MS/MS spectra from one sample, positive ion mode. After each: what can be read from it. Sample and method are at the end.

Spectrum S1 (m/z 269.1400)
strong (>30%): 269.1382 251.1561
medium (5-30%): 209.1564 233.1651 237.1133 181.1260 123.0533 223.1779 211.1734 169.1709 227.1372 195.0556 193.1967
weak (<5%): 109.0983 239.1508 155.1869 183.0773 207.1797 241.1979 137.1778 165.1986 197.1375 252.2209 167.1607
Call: Neutral losses: CH4O to 237.1133, HCl to 233.1651. It comes off at 3.1 min.

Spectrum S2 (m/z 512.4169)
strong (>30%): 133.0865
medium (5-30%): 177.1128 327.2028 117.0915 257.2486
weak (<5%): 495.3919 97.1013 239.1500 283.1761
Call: Tentatively Dodecylheptaglycol, CCCCCCCCCCCCOCCOCCOCCOCCOCCOCCOCCO or a related isomer (C26H54O8, [M+NH4]+). It comes off at 7.2 min.
Chance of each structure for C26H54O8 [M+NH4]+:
  Dodecylheptaglycol, CCCCCCCCCCCCOCCOCCOCCOCCOCCOCCOCCO (0.62)
  none of these (0.38)
Assigned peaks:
  495.3919 = C26H55O8+ loss of NH3
  327.2028 = C14H31O8+
  283.1761 = C12H27O7+
  257.2486 = C16H33O2+
  239.1500 = C10H23O6+
  177.1128 = C8H17O4+
  133.0865 = C6H13O3+
  117.0915 = C6H13O2+
  97.1013 = C7H13+

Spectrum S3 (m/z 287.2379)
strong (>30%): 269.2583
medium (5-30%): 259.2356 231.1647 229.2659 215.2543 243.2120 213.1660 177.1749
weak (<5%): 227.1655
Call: Ion formula C20H31O+; adduct and structure open. A better scan would help confirm this. Much of the strong signal is not assigned to this ion. It comes off at 7.7 min.

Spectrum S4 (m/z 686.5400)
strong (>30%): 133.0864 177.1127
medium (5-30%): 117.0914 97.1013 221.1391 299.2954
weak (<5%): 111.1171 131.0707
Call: Tentatively CCCCCCCCCCCCCCCOCCOCCOCCOCCOCCOCCOCCOCCOCCOCCO or a related isomer (C35H72O11, [M+NH4]+). It comes off at 9.0 min.
Chance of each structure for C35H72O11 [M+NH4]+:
  CCCCCCCCCCCCCCCOCCOCCOCCOCCOCCOCCOCCOCCOCCOCCO (0.52)
  none of these (0.48)
Assigned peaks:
  299.2954 = C19H39O2+
  221.1391 = C10H21O5+
  177.1127 = C8H17O4+
  133.0864 = C6H13O3+
  131.0707 = C6H11O3+
  117.0914 = C6H13O2+
  111.1171 = C8H15+
  97.1013 = C7H13+

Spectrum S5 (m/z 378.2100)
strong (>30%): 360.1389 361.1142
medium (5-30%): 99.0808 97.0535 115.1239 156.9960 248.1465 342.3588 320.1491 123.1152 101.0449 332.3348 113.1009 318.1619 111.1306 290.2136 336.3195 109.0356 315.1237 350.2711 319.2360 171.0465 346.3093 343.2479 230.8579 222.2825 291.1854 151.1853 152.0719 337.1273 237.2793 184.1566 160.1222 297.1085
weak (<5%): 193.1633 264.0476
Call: Fragments with one fitting formula: 152.0719 C8H10NO2+, 115.1239 C6H15N2+. It comes off at 9.8 min.

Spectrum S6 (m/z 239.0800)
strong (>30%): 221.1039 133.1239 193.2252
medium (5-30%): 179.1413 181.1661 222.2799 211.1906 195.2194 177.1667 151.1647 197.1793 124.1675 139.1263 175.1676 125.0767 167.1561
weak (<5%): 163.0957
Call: No confident match or formula. It comes off at 10.1 min.

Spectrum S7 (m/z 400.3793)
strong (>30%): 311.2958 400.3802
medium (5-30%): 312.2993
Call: Tentatively 2-hydroxyethyl-dimethyl-(2-octadecanoyloxyethyl)azanium, CCCCCCCCCCCCCCCCCC(=O)OCC[N+](C)(C)CCO or a related isomer (C24H50NO3, [M]+). It comes off at 10.7 min.
Chance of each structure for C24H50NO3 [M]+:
  2-hydroxyethyl-dimethyl-(2-octadecanoyloxyethyl)azanium, CCCCCCCCCCCCCCCCCC(=O)OCC[N+](C)(C)CCO (0.59)
  none of these (0.41)
Assigned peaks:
  400.3802 = precursor
  311.2958 = C20H39O2+ loss of C4H11NO

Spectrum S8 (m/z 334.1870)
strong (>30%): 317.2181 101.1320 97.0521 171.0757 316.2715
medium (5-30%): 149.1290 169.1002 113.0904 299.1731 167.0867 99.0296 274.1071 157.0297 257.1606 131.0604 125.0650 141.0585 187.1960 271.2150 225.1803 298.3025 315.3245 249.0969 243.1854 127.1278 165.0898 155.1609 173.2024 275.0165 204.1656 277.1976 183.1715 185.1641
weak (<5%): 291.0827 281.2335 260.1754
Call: Fragments with one fitting formula: 101.1320 C7H17+. It comes off at 12.4 min.

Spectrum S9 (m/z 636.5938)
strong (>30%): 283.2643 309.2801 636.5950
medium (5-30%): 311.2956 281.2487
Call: Ion C40H78NO4+, likely [M]+ of C40H78NO4; structure open. It comes off at 22.2 min.
Chance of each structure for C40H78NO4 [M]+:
  CCCCCCCCC=CCCCCCCCC(=O)OCC[N+](C)(C)CCOC(=O)CCCCCCCCCCCCCCC (in silico) (0.21)
  none of these (0.79)
Assigned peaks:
  636.5950 = precursor
  311.2956 = C20H39O2+
  309.2801 = C20H37O2+
  283.2643 = C18H35O2+
  281.2487 = C18H33O2+

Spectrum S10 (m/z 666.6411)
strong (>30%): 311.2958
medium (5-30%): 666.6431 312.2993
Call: Tentatively dimethylbis[2-(octadecanoyloxy)ethyl]azanium, CCCCCCCCCCCCCCCCCC(=O)OCC[N+](C)(C)CCOC(=O)CCCCCCCCCCCCCCCCC or a related isomer (C42H84NO4, [M]+). Likely class: Fatty Acyls. It comes off at 25.2 min.
Chance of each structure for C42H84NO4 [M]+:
  dimethylbis[2-(octadecanoyloxy)ethyl]azanium, CCCCCCCCCCCCCCCCCC(=O)OCC[N+](C)(C)CCOC(=O)CCCCCCCCCCCCCCCCC (0.51)
  none of these (0.49)
Assigned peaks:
  666.6431 = precursor
  311.2958 = C20H39O2+

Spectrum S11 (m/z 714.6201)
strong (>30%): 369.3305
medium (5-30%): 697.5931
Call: Tentative composition C49H80NO2+. A better scan would help confirm this. Much of the strong signal is not assigned to this ion. It comes off at 27.7 min.

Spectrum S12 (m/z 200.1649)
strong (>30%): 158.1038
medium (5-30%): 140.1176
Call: Tentative composition C11H22NO2+. Much of the strong signal is not assigned to this ion. It comes off at 28.7 min.

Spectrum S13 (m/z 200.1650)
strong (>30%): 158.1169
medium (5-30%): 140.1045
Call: Ion C11H22NO2+, likely [M+H]+ of C11H21NO2; structure open. It comes off at 31.6 min.
Assigned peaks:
  158.1169 = C8H16NO2+ loss of C3H6

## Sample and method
Acquired on: LTQ Velos ETD
This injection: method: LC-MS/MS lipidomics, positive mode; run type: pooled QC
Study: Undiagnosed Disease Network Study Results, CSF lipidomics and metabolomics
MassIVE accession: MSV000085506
